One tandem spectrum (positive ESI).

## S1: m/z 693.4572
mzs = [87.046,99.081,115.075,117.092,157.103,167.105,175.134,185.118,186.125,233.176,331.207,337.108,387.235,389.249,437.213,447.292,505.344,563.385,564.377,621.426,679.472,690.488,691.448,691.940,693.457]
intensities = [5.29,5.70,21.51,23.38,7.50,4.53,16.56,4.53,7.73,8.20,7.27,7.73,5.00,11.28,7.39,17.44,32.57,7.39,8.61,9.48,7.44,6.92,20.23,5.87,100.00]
label = ["C4H7O2+","C6H11O+","C6H11O2+","C6H13O2+","C12H13+","C8H16NaO2+","C9H19O3+","","","C12H25O4+","","","","C18H38NaO7+","C21H34NaO8+","","C26H49O9+","","","","","","","","C37H66NaO10+ precursor"]
Assignment: Best ion formula, uncertain: C37H66NaO10+. RT = 9.1 min

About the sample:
Organism: Homo sapiens
Mass spectrometer: maXis
Preparation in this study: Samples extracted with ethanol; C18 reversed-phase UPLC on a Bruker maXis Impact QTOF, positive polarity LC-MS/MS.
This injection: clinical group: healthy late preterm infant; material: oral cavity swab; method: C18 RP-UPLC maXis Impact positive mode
